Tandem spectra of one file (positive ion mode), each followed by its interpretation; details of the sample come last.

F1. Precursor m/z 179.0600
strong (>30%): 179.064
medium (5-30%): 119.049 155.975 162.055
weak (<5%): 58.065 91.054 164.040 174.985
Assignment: Small ions: 58.065 C3H8N+. Observed at 2.6 min.

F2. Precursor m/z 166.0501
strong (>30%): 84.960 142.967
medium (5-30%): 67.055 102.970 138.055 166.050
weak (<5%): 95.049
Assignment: Likely calcium adduct ion: CaC2H12N3O3+. Observed at 2.7 min.

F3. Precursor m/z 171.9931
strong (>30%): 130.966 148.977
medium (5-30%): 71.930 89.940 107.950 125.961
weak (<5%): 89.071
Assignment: Likely inorganic or metal-containing ion. Observed at 2.7 min.

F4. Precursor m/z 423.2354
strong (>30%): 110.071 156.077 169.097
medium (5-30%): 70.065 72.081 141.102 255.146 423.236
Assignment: Likely formula C19H30N6O5 ([M+H]+, ion C19H31N6O5+). Likely class: Polypeptides. Observed at 2.8 min.
Chance of each structure for C19H30N6O5 [M+H]+: 13% CC(NC(=O)C1CCCN1)C(=O)NC(C(=O)NC(Cc1cnc[nH]1)C(=O)O)C(C)C (in silico); 8% CC(N)C(=O)N1CCCC1C(=O)NC(C(=O)NC(Cc1cnc[nH]1)C(=O)O)C(C)C (in silico); 79% none of these
Fragment ions: 70.065 = C4H8N+; 72.081 = C4H10N+; 110.071 = C5H8N3+; 141.102 = C7H13N2O+; 156.077 = C6H10N3O2+; 169.097 = C8H13N2O2+; 255.146 = C11H19N4O3+ (C8H12N2O2 lost); 423.236 = C19H31N6O5+ precursor

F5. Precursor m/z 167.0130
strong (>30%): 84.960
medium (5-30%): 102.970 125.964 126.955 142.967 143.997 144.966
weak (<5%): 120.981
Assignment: Likely inorganic or metal-containing ion. Observed at 2.8 min.

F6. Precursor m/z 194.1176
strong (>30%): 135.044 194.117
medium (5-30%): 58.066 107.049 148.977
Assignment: Tentatively (4-carboxyphenyl)methyl-trimethylazanium, C[N+](C)(C)Cc1ccc(C(=O)O)cc1 (C11H16NO2, [M]+). Observed at 2.9 min.
Chance of each structure for C11H16NO2 [M]+: 58% (4-carboxyphenyl)methyl-trimethylazanium, C[N+](C)(C)Cc1ccc(C(=O)O)cc1; 6% (3-carboxyphenyl)methyl-trimethylazanium, C[N+](C)(C)Cc1cccc(C(=O)O)c1; 36% none of these
Fragment ions: 58.066 = C3H8N+ (C8H8O2 lost); 107.049 = C7H7O+ (C4H9NO lost); 135.044 = C8H7O2+ (C3H9N lost); 194.117 = C11H16NO2+ precursor

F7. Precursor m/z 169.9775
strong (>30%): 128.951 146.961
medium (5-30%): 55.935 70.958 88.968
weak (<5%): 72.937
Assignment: Likely inorganic or metal-containing ion. Observed at 2.9 min.

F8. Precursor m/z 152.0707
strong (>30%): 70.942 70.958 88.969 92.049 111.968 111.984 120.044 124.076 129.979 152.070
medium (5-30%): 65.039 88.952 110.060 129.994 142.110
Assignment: Tentative composition C8H10NO2+. Much of the strong signal is not assigned to this ion. Observed at 2.9 min.

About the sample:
Source: Mus musculus
Instrument: Q Exactive
Extract: methanol-water (1:1)
Method: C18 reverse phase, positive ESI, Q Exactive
Material: adrenal gland
Sex: female
Study: ABX 3D Mouse Plates 17-21
